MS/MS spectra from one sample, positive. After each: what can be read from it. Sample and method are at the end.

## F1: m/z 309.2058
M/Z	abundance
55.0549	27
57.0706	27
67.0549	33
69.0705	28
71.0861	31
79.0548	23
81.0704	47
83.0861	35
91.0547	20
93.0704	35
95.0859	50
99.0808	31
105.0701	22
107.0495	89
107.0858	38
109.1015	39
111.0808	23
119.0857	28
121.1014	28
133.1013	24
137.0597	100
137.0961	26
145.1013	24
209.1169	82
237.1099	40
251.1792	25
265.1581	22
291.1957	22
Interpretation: Ion C18H29O4+, likely [M+H]+ of C18H28O4; structure open. Retention time: 7.1 min.
Peak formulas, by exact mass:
  291.1957: C18H27O3+ (H2O lost)
  209.1169: C12H17O3+ (C6H12O lost)
  137.0961: C9H13O+ (C9H16O3 lost)
  137.0597: C8H9O2+ (C10H20O2 lost)
  119.0857: C9H11+ (C9H18O4 lost)
  111.0808: C7H11O+ (C11H18O3 lost)
  109.1015: C8H13+
  107.0858: C8H11+
  107.0495: C7H7O+
  105.0701: C8H9+
  99.0808: C6H11O+
  95.0859: C7H11+
  93.0704: C7H9+
  91.0547: C7H7+
  83.0861: C6H11+
  81.0704: C6H9+
  79.0548: C6H7+
  71.0861: C5H11+
  69.0705: C5H9+
  67.0549: C5H7+
  57.0706: C4H9+
  55.0549: C4H7+

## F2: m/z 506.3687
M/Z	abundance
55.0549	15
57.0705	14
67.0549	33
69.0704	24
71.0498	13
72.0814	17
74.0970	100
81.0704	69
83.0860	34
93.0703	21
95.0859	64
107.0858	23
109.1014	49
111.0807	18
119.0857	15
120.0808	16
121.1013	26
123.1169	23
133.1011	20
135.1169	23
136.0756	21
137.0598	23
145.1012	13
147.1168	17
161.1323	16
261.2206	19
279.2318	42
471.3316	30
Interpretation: Precursor loses H2O + NH3 to 471.3316. By mass alone: 161.1323 C12H17+, 137.0598 C8H9O2+, 136.0756 C8H10NO+, 123.1169 C9H15+, 120.0808 C8H10N+, 119.0857 C9H11+, 111.0807 C7H11O+, 109.1014 C8H13+, 107.0858 C8H11+, 95.0859 C7H11+, 93.0703 C7H9+, 83.0860 C6H11+, 81.0704 C6H9+. Retention time: 7.1 min.

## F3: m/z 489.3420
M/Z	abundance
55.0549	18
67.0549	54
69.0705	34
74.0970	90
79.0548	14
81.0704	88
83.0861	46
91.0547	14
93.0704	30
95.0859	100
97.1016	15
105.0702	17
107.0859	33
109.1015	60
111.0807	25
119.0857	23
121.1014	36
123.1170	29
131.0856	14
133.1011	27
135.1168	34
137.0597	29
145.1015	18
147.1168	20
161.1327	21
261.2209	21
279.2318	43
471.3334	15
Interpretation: Precursor loses H2O to 471.3334. By mass alone: 161.1327 C12H17+, 137.0597 C8H9O2+, 123.1170 C9H15+, 119.0857 C9H11+, 111.0807 C7H11O+, 109.1015 C8H13+, 107.0859 C8H11+, 105.0702 C8H9+, 97.1016 C7H13+, 95.0859 C7H11+, 93.0704 C7H9+, 91.0547 C7H7+, 83.0861 C6H11+, 81.0704 C6H9+. Retention time: 7.1 min.

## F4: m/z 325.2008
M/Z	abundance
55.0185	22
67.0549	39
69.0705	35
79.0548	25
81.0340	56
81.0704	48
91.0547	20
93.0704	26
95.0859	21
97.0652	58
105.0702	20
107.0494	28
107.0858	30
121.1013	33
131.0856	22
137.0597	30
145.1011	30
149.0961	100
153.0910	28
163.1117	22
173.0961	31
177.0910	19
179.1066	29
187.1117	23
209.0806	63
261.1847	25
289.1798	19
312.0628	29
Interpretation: Ion C18H29O5+, likely [M+H]+ of C18H28O5; structure open. Retention time: 7.1 min.
Peak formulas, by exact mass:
  289.1798: C18H25O3+ (2 H2O lost)
  261.1847: C17H25O2+ (CH2O2 + H2O lost)
  209.0806: C11H13O4+ (C7H16O lost)
  179.1066: C11H15O2+ (C7H14O3 lost)
  177.0910: C11H13O2+ (C7H16O3 lost)
  173.0961: C12H13O+ (C6H16O4 lost)
  163.1117: C11H15O+ (C7H14O4 lost)
  153.0910: C9H13O2+ (C9H16O3 lost)
  137.0597: C8H9O2+ (C10H20O3 lost)
  107.0858: C8H11+
  107.0494: C7H7O+
  105.0702: C8H9+
  97.0652: C6H9O+
  95.0859: C7H11+
  93.0704: C7H9+
  91.0547: C7H7+
  81.0704: C6H9+
  81.0340: C5H5O+
  79.0548: C6H7+
  69.0705: C5H9+
  67.0549: C5H7+
  55.0185: C3H3O+

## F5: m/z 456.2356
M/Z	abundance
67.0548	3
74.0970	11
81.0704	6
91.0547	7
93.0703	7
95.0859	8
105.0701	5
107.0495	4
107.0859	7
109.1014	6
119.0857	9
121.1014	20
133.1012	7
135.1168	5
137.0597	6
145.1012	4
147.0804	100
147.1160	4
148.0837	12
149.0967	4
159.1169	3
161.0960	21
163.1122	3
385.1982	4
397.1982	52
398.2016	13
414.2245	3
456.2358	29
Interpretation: By mass alone: 119.0857 C9H11+, 109.1014 C8H13+, 107.0859 C8H11+, 95.0859 C7H11+, 93.0703 C7H9+, 91.0547 C7H7+, 81.0704 C6H9+. Ranked ion formulas (unconfirmed): C19H39NO9P+ (85% of fragment height). Retention time: 7.1 min.

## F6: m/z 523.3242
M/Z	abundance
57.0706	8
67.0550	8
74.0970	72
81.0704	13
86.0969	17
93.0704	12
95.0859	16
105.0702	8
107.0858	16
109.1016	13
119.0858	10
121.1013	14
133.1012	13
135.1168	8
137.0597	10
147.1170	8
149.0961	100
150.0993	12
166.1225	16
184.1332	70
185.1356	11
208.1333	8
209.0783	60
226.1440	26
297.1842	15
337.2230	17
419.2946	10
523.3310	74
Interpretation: By mass alone: 166.1225 C10H16NO+, 119.0858 C9H11+, 109.1016 C8H13+, 107.0858 C8H11+, 105.0702 C8H9+, 95.0859 C7H11+, 93.0704 C7H9+, 86.0969 C5H12N+, 81.0704 C6H9+. Retention time: 7.2 min.

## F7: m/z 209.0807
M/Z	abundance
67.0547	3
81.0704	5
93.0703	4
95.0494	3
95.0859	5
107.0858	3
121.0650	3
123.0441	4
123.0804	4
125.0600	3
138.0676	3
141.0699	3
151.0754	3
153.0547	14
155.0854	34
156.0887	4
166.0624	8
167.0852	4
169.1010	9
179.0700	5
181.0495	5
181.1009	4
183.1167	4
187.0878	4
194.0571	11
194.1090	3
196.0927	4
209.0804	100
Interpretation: Composition C11H13O4+; not identified further. Retention time: 7.2 min.

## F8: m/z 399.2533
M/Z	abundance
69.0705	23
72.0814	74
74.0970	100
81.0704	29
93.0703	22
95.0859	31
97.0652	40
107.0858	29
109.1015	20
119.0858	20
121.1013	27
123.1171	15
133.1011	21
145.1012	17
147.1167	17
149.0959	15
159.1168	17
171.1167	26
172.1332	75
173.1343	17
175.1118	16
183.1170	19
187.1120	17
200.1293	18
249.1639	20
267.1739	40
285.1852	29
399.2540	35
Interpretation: By mass alone: 172.1332 C9H18NO2+, 123.1171 C9H15+, 119.0858 C9H11+, 109.1015 C8H13+, 107.0858 C8H11+, 97.0652 C6H9O+, 95.0859 C7H11+, 93.0703 C7H9+, 81.0704 C6H9+. Retention time: 7.2 min.

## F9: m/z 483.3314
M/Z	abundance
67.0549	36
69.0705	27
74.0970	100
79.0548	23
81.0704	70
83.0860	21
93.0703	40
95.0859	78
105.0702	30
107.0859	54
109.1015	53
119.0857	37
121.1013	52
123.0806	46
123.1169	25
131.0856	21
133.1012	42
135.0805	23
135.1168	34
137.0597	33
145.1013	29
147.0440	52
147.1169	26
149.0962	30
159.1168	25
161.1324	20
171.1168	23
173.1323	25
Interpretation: Tentative composition C27H47O7+. A better scan would help confirm this. Retention time: 7.2 min.
Peak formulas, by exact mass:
  161.1324: C12H17+
  147.0440: C9H7O2+
  137.0597: C8H9O2+
  135.0805: C9H11O+
  123.1169: C9H15+
  123.0806: C8H11O+
  119.0857: C9H11+
  109.1015: C8H13+
  107.0859: C8H11+
  105.0702: C8H9+
  95.0859: C7H11+
  93.0703: C7H9+
  83.0860: C6H11+
  81.0704: C6H9+
  79.0548: C6H7+
  69.0705: C5H9+
  67.0549: C5H7+

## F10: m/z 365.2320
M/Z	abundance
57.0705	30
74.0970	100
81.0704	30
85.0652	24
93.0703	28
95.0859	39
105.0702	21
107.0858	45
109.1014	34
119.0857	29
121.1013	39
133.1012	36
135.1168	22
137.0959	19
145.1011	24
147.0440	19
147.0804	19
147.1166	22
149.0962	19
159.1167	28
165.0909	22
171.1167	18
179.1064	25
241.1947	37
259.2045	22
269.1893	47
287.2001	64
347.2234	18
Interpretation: Ion C21H33O5+, likely [M+H]+ of C21H32O5; structure open. Retention time: 7.2 min.
Peak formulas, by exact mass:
  287.2001: C19H27O2+ (C2H6O3 lost)
  269.1893: C19H25O+ (C2H8O4 lost)
  241.1947: C18H25+ (C3H8O5 lost)
  179.1064: C11H15O2+ (C10H18O3 lost)
  165.0909: C10H13O2+
  147.0440: C9H7O2+
  137.0959: C9H13O+
  119.0857: C9H11+
  109.1014: C8H13+
  107.0858: C8H11+
  105.0702: C8H9+
  95.0859: C7H11+
  93.0703: C7H9+
  85.0652: C5H9O+
  81.0704: C6H9+
  57.0705: C4H9+

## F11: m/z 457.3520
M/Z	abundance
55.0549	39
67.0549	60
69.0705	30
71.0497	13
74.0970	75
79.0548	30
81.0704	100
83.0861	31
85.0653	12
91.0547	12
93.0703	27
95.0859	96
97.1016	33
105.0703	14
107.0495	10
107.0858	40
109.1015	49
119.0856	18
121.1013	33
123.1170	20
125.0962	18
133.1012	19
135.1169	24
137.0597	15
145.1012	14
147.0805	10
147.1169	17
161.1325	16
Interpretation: By mass alone: 161.1325 C12H17+, 137.0597 C8H9O2+, 125.0962 C8H13O+, 123.1170 C9H15+, 119.0856 C9H11+, 109.1015 C8H13+, 107.0858 C8H11+, 107.0495 C7H7O+, 105.0703 C8H9+, 97.1016 C7H13+, 95.0859 C7H11+, 93.0703 C7H9+, 91.0547 C7H7+, 85.0653 C5H9O+, 83.0861 C6H11+, 81.0704 C6H9+. Retention time: 7.2 min.

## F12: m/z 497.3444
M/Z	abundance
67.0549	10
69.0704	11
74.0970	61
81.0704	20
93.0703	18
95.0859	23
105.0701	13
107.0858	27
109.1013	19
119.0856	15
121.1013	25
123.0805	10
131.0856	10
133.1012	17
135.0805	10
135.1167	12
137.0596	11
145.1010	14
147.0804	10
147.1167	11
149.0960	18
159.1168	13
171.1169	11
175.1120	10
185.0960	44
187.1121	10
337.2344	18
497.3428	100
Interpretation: By mass alone: 135.0805 C9H11O+, 123.0805 C8H11O+, 119.0856 C9H11+, 109.1013 C8H13+, 107.0858 C8H11+, 105.0701 C8H9+, 95.0859 C7H11+, 93.0703 C7H9+, 81.0704 C6H9+, 74.0970 C4H12N+. Retention time: 7.2 min.

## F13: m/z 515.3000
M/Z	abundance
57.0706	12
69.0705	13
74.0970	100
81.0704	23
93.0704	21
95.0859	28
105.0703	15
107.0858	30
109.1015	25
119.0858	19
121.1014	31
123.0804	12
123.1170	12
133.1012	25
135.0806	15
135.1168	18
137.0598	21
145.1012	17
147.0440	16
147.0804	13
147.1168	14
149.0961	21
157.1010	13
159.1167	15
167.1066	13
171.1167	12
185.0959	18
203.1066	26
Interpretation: Tentative composition C30H43O7+. Retention time: 7.2 min.
Peak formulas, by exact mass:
  203.1066: C13H15O2+
  185.0959: C13H13O+
  167.1066: C10H15O2+
  147.0440: C9H7O2+
  137.0598: C8H9O2+
  135.0806: C9H11O+
  123.1170: C9H15+
  123.0804: C8H11O+
  119.0858: C9H11+
  109.1015: C8H13+
  107.0858: C8H11+
  105.0703: C8H9+
  95.0859: C7H11+
  93.0704: C7H9+
  81.0704: C6H9+
  69.0705: C5H9+
  57.0706: C4H9+

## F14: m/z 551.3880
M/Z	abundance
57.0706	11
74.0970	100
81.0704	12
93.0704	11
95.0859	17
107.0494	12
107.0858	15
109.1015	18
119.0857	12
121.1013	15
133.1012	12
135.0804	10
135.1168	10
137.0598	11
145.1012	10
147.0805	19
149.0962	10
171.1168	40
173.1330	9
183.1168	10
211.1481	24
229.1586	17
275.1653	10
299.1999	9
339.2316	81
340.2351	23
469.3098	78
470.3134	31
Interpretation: By mass alone: 137.0598 C8H9O2+, 135.0804 C9H11O+, 119.0857 C9H11+, 109.1015 C8H13+, 107.0858 C8H11+, 107.0494 C7H7O+, 95.0859 C7H11+, 93.0704 C7H9+, 81.0704 C6H9+. Retention time: 7.2 min.

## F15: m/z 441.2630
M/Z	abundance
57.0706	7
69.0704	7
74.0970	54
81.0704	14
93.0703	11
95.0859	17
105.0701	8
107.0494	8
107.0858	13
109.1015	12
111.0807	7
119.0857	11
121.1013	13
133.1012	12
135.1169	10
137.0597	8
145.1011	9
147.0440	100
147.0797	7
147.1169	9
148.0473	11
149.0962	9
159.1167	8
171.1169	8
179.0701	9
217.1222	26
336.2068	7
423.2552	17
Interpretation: By mass alone: 119.0857 C9H11+, 111.0807 C7H11O+, 109.1015 C8H13+, 107.0858 C8H11+, 107.0494 C7H7O+, 105.0701 C8H9+, 95.0859 C7H11+, 93.0703 C7H9+. Retention time: 7.2 min.

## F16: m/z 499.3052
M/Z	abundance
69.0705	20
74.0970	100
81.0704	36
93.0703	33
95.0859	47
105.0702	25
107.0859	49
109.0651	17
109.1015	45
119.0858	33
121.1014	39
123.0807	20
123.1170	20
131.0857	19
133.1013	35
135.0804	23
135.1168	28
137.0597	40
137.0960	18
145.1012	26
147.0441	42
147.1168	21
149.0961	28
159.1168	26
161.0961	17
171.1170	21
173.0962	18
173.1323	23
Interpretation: Tentative composition C30H43O6+. Retention time: 7.2 min.
Peak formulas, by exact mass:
  173.0962: C12H13O+
  161.0961: C11H13O+
  147.0441: C9H7O2+
  137.0960: C9H13O+
  137.0597: C8H9O2+
  135.0804: C9H11O+
  123.1170: C9H15+
  123.0807: C8H11O+
  119.0858: C9H11+
  109.1015: C8H13+
  109.0651: C7H9O+
  107.0859: C8H11+
  105.0702: C8H9+
  95.0859: C7H11+
  93.0703: C7H9+
  81.0704: C6H9+
  69.0705: C5H9+

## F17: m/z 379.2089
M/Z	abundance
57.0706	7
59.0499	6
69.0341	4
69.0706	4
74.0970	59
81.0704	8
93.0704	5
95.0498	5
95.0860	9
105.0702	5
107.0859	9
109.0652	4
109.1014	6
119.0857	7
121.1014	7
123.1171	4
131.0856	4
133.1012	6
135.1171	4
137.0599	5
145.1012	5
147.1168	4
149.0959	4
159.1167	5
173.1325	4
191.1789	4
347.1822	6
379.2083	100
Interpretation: Tentative composition C19H32NaO6+. This ion alone may not settle the call. Retention time: 7.2 min.

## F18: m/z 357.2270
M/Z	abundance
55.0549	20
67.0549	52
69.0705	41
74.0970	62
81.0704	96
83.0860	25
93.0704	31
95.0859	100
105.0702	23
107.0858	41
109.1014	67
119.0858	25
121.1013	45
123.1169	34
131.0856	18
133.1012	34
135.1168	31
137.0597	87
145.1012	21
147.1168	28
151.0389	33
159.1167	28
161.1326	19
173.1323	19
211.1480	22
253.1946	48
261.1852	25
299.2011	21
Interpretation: Tentative composition C19H33O6+. Retention time: 7.3 min.
Peak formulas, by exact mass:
  261.1852: C17H25O2+ (C2H8O4 lost)
  211.1480: C16H19+ (C3H14O6 lost)
  161.1326: C12H17+ (C7H16O6 lost)
  151.0389: C8H7O3+
  137.0597: C8H9O2+
  123.1169: C9H15+
  119.0858: C9H11+
  109.1014: C8H13+
  107.0858: C8H11+
  105.0702: C8H9+
  95.0859: C7H11+
  93.0704: C7H9+
  83.0860: C6H11+
  81.0704: C6H9+
  69.0705: C5H9+
  67.0549: C5H7+
  55.0549: C4H7+

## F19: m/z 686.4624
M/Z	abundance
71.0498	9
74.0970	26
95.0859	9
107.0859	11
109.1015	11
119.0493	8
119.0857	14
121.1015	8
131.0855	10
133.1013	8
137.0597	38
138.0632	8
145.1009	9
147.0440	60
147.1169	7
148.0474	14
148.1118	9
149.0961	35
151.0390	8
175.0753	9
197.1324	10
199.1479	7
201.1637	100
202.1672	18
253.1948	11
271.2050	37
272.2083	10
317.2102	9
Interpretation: Tentative composition C40H64NO8+. A better scan would help confirm this. Retention time: 7.3 min.
Peak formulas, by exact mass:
  271.2050: C19H27O+
  253.1948: C19H25+
  201.1637: C15H21+
  199.1479: C15H19+
  197.1324: C15H17+
  175.0753: C11H11O2+
  151.0390: C8H7O3+
  148.1118: C10H14N+
  147.0440: C9H7O2+
  137.0597: C8H9O2+
  119.0857: C9H11+
  119.0493: C8H7O+
  109.1015: C8H13+
  107.0859: C8H11+
  95.0859: C7H11+
  74.0970: C4H12N+
  71.0498: C4H7O+

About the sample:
Source given for the study: environmental samples
Mass spectrometer: Q Exactive HF
Study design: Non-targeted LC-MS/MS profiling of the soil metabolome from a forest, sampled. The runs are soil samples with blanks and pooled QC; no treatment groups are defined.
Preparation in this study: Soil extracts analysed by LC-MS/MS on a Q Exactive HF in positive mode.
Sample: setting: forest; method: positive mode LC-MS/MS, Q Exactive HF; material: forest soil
Title: Tuebingen Forest Soil Meta-Metabolome
Tags: Soil, Meta-Metabolome
MassIVE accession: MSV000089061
